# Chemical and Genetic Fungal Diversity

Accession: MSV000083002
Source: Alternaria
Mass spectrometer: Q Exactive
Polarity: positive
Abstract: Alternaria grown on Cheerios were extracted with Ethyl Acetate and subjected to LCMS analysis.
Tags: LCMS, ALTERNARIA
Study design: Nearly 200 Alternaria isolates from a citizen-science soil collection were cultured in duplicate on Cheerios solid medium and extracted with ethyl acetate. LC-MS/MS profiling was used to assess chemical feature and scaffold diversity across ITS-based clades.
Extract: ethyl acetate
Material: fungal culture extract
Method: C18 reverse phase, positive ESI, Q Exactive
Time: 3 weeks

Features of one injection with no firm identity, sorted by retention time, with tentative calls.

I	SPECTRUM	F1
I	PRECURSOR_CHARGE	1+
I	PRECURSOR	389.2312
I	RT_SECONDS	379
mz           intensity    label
67.0542      9.5          C5H7+
95.0489      13.1         C6H7O+
105.0696     8.4          C8H9+
107.0853     10.3         C8H11+
109.1009     100.0        C8H13+
119.0852     12.3         C9H11+
123.0437     15.4         C7H7O2+
133.1008     10.9         C10H13+
141.0542     17.7         C7H9O3+
145.1008     13.8         C11H13+
147.1164     18.2         C11H15+
159.1164     7.9          C12H15+
187.1477     12.3         C14H19+
189.1633     16.3         C14H21+
201.1632     7.5          C15H21+ loss of C8H12O5
221.1165     10.7         C13H17O3+ loss of C10H16O2
247.1319     14.2         C15H19O3+ loss of C8H14O2
273.1479     10.8         C17H21O3+ loss of C6H12O2
293.1891     10.2         C21H25O+ loss of C2H8O4
311.1996     21.4         C21H27O2+ loss of C2H6O3
329.2100     73.0         C21H29O3+ loss of C2H4O2
330.2135     12.2
Annotation: Likely formula C23H32O5 ([M+H]+, ion C23H33O5+). Class: Prenol lipids. Estimated probability 0.89.
Structure candidates for C23H32O5 [M+H]+, most likely first: Tricycloalternarene b, CC(=O)OCC(C)=CCCC(C)C1=CCC2(C)OC3=C(CC12)C(=O)C(O)CC3 0.11; CC(=O)OC(C)(C)C=CCC(C)C1=CCC2(C)OC3=C(CC12)C(=O)C(O)CC3 (in silico) 0.04; CC(=O)OCC(C)=CCCC(C)C1=CCC2(C)OC3=C(CC12)C(=O)CCC3O (in silico) 0.04; none of these 0.81

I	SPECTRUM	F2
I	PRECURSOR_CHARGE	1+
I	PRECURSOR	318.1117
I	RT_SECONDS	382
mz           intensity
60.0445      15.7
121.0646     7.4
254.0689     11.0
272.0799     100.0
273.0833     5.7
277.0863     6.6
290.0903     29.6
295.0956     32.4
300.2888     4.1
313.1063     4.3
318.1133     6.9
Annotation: By mass alone: 121.0646 C8H9O+, 60.0445 C2H6NO+.

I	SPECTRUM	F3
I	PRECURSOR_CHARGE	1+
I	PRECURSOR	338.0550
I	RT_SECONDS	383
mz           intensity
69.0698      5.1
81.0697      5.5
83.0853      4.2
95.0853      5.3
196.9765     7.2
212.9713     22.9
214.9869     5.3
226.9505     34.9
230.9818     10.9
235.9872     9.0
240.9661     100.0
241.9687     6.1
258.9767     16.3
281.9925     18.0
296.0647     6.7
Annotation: Likely inorganic or metal-containing ion. Estimated probability 0.80.

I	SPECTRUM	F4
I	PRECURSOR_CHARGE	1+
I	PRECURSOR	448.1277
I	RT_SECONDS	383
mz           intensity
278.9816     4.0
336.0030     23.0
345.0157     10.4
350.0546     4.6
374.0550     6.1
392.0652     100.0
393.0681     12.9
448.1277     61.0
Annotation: Likely metal adduct ion. Estimated probability 0.50.

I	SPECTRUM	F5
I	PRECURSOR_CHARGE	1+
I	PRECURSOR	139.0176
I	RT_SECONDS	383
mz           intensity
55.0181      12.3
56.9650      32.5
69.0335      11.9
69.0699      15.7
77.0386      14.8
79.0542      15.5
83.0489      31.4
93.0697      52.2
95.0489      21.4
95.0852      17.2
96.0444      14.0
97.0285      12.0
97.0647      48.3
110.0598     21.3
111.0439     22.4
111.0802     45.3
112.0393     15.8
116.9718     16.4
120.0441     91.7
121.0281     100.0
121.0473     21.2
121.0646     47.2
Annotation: Reads as calcium adduct ion (CaC4H7N2O+). This scan alone may not settle the call. Estimated probability 0.77.

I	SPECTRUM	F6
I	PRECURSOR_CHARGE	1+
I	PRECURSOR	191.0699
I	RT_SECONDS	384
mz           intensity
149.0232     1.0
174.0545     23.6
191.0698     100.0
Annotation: Best ion formula, uncertain: C11H11O3+. This scan alone may not settle the call.

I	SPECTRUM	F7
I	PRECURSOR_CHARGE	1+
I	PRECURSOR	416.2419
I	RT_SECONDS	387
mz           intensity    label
58.0661      26.8
81.0706      25.8         C6H9+
95.0854      20.9         C7H11+
119.0853     26.6         C9H11+
156.1016     29.7         C8H14NO2+
159.1165     69.0         C12H15+
161.1322     21.5         C12H17+
168.1016     26.1         C9H14NO2+
173.1321     26.2         C13H17+
188.0549     31.8         C7H10NO5+
199.1475     28.5         C15H19+
200.0914     100.0        C9H14NO4+
217.1583     21.0         C15H21O+ loss of C9H13NO4
250.2524     54.1
268.2629     57.8
296.2577     29.9
310.2733     24.3
314.2682     48.3
338.2680     33.7
356.2791     36.6
398.2253     20.5
398.2639     80.0
Annotation: Likely formula C24H33NO5 ([M+H]+, ion C24H34NO5+). Estimated probability 0.90.

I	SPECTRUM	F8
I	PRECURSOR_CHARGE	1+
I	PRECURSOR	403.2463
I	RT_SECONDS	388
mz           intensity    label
67.0542      35.8         C5H7+
81.0698      58.8         C6H9+
95.0489      49.2         C6H7O+
95.0853      53.7         C7H11+
107.0853     45.1         C8H11+
109.1010     100.0        C8H13+
119.0851     26.9         C9H11+
121.1010     35.7         C9H13+
123.0438     42.6         C7H7O2+
133.1010     26.4         C10H13+
135.1167     34.7         C10H15+
147.1165     36.0         C11H15+
155.0699     36.3         C8H11O3+
187.1479     26.7         C14H19+
189.1633     45.6         C14H21+
233.2256     32.6         C17H29+ loss of C7H6O5
250.2522     32.6
268.2627     45.1
296.2581     32.1
311.2728     34.1
314.2680     54.2
343.2262     50.9         C22H31O3+ loss of C2H4O2
Annotation: Likely formula C24H34O5 ([M+H]+, ion C24H35O5+). Class: Prenol lipids. Estimated probability 0.85.
